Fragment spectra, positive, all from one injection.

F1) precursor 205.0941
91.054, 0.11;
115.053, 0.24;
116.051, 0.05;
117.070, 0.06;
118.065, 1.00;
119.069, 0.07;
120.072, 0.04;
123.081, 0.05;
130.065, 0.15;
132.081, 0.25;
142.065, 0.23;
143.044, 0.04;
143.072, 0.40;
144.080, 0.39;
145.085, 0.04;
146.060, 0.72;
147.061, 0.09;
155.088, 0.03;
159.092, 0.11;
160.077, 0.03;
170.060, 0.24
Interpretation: Small ions: 91.054 C7H7+. Elutes at 0.9 min.

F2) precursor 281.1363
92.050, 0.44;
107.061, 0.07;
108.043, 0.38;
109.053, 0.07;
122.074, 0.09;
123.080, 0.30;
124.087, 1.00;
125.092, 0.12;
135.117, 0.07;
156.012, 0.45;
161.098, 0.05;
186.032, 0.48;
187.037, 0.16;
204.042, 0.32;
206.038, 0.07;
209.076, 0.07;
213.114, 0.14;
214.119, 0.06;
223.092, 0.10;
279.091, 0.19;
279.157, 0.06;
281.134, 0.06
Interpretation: Small ions: 135.117 C10H15+, 124.087 C6H10N3+, 92.050 C6H6N+. Elutes at 3.0 min.

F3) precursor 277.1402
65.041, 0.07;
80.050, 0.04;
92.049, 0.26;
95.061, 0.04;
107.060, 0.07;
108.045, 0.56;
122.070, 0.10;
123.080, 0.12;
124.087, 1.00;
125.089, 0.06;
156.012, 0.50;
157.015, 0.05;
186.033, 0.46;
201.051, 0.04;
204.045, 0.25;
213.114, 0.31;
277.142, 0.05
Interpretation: Small ions: 124.087 C6H10N3+, 92.049 C6H6N+. Elutes at 3.0 min.

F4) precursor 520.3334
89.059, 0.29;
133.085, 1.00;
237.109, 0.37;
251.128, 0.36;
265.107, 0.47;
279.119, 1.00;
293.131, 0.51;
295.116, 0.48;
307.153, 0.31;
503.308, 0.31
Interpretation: The ion is C22H50NO12+. A better scan would help confirm this. Elutes at 3.8 min.

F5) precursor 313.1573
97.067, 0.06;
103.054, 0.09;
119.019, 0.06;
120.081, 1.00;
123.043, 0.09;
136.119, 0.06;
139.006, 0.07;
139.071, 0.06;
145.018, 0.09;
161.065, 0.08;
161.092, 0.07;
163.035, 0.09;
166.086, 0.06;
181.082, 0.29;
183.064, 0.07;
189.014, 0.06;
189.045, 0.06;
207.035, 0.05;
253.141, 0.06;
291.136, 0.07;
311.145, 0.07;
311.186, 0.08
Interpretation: Tentative composition C15H25N2O3S+. A better scan would help confirm this. Elutes at 3.8 min.
Peak assignments: 166.086 C9H12NO2+ | 161.092 C6H13N2O3+ | 120.081 C8H10N+ | 103.054 C8H7+

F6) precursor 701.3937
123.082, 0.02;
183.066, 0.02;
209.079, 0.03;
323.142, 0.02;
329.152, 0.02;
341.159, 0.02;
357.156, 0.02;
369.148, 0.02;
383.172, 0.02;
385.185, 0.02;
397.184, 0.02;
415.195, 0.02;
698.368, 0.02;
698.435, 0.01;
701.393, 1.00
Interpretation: Likely HO-PEG15-OH, OCCOCCOCCOCCOCCOCCOCCOCCOCCOCCOCCOCCOCCOCCOCCO (C30H62O16, [M+Na]+). Another ion of the same compound would help confirm this. Elutes at 4.1 min.
Peak assignments: 701.393 C30H62NaO16+ (precursor) | 385.185 C19H29O8+ | 357.156 C17H25O8+ | 341.159 C17H25O7+ | 183.066 C9H11O4+

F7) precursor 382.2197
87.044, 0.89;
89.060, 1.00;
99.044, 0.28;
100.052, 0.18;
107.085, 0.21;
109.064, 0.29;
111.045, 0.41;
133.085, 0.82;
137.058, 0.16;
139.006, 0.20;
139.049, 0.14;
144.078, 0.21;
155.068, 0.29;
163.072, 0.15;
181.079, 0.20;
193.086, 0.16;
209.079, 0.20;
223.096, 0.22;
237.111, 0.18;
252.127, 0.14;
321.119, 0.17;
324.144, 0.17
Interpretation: Small ions: 111.045 C6H7O2+, 107.085 C8H11+, 99.044 C5H7O2+, 89.060 C4H9O2+, 87.044 C4H7O2+. Commonly read as 89.060 (polyethylene glycol unit), though other structures fit. Elutes at 4.1 min.

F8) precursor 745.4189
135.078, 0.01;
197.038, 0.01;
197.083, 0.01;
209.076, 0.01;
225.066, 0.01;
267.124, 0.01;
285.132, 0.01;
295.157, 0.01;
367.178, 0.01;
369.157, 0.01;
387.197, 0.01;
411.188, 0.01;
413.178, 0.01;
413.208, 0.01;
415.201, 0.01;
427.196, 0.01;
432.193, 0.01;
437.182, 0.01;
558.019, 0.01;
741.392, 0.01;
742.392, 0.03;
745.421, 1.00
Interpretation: Tentative composition C32H66NaO17+. Another ion of the same compound would help confirm this. Elutes at 4.1 min.

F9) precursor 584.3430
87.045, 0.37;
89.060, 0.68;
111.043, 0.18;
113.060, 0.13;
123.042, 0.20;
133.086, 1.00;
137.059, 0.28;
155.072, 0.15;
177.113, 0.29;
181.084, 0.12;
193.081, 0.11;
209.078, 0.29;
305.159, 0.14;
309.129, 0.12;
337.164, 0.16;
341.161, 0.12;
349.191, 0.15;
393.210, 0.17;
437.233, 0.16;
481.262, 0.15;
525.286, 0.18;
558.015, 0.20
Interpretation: Tentative composition C30H50NO10+. Elutes at 4.7 min.
Peak assignments: 437.233 C27H33O5+ | 337.164 C18H25O6+ | 305.159 C14H25O7+ | 177.113 C8H17O4+ | 133.086 C6H13O3+ | 113.060 C6H9O2+ | 89.060 C4H9O2+ | 87.045 C4H7O2+

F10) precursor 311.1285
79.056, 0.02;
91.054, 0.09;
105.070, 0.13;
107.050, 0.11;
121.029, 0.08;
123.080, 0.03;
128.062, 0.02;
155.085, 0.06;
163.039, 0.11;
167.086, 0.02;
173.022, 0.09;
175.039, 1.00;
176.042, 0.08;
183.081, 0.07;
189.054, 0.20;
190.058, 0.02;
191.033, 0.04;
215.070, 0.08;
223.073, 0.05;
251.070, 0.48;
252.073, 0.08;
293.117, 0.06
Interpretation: Likely S,R-Warfarin alcohol, CC(O)CC(c1ccccc1)c1c(O)c2ccccc2oc1=O (C19H18O4, [M+H]+). Class: Coumarins and derivatives. Elutes at 5.6 min.
Peak assignments: 293.117 C19H17O3+ (loss of H2O) | 251.070 C16H11O3+ (piece *C(c1ccccc1)c1c(O)c2ccccc2oc1=O) | 215.070 C13H11O3+ (loss of C6H8O) | 189.054 C11H9O3+ | 183.081 C13H11O+ | 175.039 C10H7O3+ | 163.039 C9H7O3+ (piece *c1c(O)c2ccccc2oc1=O) | 155.085 C12H11+ | 121.029 C7H5O2+ | 107.050 C7H7O+ | 105.070 C8H9+ | 91.054 C7H7+ benzyl/tropylium
Chance of each structure for C19H18O4 [M+H]+: S,R-Warfarin alcohol, CC(O)CC(c1ccccc1)c1c(O)c2ccccc2oc1=O (82%) | not listed (18%)

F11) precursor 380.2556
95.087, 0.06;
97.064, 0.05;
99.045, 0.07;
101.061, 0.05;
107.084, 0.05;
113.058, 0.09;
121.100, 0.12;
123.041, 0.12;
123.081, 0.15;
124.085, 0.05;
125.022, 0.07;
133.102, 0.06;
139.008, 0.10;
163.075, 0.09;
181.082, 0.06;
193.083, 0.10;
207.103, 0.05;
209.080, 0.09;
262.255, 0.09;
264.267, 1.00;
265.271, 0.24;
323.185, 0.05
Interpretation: The ion is C18H39NO5P+. Elutes at 6.4 min.

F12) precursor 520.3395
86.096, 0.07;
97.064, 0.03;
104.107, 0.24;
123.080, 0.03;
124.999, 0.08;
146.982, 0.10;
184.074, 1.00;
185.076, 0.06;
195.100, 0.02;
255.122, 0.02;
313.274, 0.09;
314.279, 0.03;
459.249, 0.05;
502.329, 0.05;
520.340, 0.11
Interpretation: A weak lead: LPC 18:2, C26H50NO7P, [M+H]+. Elutes at 6.9 min.
Peak assignments: 520.340 C26H51NO7P+ (precursor) | 502.329 C26H49NO6P+ (loss of H2O) | 313.274 C19H37O3+ | 184.074 C5H15NO4P+ | 124.999 C2H6O4P+ | 104.107 C5H14NO+ | 86.096 C5H12N+

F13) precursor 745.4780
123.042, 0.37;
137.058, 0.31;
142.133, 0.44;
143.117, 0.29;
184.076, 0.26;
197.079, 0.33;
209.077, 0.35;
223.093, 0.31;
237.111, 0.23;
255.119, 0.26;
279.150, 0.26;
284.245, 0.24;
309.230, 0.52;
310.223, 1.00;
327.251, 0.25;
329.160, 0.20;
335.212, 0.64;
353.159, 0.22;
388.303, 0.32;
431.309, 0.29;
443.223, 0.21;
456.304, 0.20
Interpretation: Tentative composition C41H71NaO8P+. Another ion of the same compound would help confirm this. Elutes at 7.5 min.

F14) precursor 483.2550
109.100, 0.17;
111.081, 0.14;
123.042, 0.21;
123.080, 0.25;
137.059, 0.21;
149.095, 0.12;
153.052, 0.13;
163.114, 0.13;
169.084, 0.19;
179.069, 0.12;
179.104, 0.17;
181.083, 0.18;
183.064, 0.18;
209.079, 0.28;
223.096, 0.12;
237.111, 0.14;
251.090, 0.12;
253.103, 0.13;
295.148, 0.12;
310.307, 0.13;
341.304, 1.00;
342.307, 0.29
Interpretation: No annotation. Elutes at 7.5 min.

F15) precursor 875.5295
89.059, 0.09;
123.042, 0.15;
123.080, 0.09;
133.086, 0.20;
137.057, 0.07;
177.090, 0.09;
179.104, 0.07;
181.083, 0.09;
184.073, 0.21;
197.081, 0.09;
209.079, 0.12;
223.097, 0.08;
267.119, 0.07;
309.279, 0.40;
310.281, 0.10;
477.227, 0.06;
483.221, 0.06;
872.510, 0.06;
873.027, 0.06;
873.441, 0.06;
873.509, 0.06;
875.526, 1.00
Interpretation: Small ions: 133.086 C6H13O3+, 89.059 C4H9O2+. Commonly read as 133.086 (polyethylene glycol unit), 89.059 (polyethylene glycol unit), though other structures fit. Elutes at 8.0 min.

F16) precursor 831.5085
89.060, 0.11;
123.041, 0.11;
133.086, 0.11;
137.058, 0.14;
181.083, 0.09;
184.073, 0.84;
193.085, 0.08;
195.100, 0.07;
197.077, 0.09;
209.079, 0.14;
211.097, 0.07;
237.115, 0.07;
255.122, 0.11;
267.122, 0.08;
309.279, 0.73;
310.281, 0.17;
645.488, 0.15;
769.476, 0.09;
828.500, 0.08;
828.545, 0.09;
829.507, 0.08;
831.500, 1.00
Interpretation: Small ions: 133.086 C6H13O3+, 89.060 C4H9O2+. Elutes at 8.1 min.

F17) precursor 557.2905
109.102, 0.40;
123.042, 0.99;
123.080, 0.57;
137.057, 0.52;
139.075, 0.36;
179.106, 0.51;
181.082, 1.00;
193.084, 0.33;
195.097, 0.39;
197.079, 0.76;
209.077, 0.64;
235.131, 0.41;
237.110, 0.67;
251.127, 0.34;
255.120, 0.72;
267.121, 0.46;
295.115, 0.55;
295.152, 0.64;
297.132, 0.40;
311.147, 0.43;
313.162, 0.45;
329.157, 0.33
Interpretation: Small ions: 109.102 C8H13+. Elutes at 8.9 min.

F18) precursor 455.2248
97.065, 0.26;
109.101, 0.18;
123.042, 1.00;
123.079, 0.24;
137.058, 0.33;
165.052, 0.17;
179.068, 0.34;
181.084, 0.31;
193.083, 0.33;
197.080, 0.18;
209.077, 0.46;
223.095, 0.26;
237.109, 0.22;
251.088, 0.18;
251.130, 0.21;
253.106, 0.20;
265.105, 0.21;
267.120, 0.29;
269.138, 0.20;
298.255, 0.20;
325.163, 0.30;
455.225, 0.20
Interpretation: Ion C21H36NaO9+, likely [M+Na]+ of C21H36O9; structure open. A better scan would help confirm this. Elutes at 9.4 min.
Peak assignments: 455.225 C21H36NaO9+ (precursor) | 325.163 C15H26NaO6+ | 269.138 C14H21O5+ | 267.120 C12H20NaO5+ | 265.105 C12H18NaO5+ | 253.106 C11H18NaO5+ | 223.095 C10H16NaO4+ | 193.083 C9H14NaO3+ | 179.068 C8H12NaO3+ | 165.052 C7H10NaO3+ | 109.101 C8H13+ | 97.065 C6H9O+

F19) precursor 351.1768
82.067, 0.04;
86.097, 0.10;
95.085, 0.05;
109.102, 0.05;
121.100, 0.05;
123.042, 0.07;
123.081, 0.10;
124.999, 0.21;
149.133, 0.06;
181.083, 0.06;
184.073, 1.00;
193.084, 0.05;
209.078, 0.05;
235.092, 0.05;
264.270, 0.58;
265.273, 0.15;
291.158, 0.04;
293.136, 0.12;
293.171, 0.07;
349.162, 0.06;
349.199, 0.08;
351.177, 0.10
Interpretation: Small ions: 149.133 C11H17+, 109.102 C8H13+, 86.097 C5H12N+. Elutes at 9.7 min.

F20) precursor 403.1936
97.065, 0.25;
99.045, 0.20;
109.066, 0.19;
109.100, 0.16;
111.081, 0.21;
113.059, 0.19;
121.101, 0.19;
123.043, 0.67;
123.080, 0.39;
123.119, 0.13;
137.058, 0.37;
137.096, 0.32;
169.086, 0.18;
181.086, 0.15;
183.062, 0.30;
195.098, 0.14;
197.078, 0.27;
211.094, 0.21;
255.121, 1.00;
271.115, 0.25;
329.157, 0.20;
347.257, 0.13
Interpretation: Tentative composition C17H32NaO9+. Another ion of the same compound would help confirm this. Elutes at 10.4 min.
Peak assignments: 329.157 C14H26NaO7+ (loss of C3H6O2) | 271.115 C11H20NaO6+ | 211.094 C9H16NaO4+ | 183.062 C7H12NaO4+ | 169.086 C9H13O3+ | 137.096 C9H13O+ | 121.101 C9H13+ | 113.059 C6H9O2+ | 111.081 C7H11O+ | 109.066 C7H9O+ | 99.045 C5H7O2+ | 97.065 C6H9O+

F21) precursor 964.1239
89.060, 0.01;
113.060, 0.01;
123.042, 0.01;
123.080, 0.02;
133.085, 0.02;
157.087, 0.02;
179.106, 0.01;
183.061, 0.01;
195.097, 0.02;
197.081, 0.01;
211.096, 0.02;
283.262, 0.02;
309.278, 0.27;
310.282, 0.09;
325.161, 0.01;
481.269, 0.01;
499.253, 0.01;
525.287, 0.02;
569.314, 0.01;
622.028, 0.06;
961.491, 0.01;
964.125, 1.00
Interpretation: Small ions: 113.060 C6H9O2+. Elutes at 11.3 min.

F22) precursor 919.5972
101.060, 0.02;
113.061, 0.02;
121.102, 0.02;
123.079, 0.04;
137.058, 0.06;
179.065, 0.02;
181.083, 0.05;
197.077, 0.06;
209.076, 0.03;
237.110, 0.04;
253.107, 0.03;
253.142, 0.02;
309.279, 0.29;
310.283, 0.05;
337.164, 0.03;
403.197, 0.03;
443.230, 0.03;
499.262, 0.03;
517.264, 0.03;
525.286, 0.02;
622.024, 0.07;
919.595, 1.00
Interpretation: Small ions: 101.060 C5H9O2+. Elutes at 11.4 min.

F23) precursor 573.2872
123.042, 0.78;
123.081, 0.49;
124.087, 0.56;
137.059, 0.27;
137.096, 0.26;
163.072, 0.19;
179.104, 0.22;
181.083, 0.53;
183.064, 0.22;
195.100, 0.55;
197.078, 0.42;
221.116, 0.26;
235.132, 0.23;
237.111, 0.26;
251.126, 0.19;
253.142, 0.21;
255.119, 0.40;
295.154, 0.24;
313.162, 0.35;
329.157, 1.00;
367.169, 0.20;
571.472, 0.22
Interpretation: Small ions: 124.087 C6H10N3+. Elutes at 11.9 min.

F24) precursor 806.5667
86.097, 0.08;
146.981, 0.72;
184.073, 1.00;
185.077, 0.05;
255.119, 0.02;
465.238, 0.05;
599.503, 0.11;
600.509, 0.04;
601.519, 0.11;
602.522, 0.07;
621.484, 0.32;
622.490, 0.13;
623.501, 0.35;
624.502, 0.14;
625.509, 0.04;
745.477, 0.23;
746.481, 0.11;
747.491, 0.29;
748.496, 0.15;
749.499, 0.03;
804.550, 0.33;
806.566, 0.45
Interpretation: The ion is C46H81NO8P+. A better scan would help confirm this. Elutes at 13.2 min.

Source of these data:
Source given for the study: Homo sapiens
Acquired on: maXis
Study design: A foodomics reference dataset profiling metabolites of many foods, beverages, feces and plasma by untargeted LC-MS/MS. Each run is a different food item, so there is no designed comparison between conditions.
Extract: ethanol
Method: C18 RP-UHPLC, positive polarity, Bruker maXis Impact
Study: CIAO C18-LC-MS/MS Positive Polarity
Tags: fecal, plasma, food
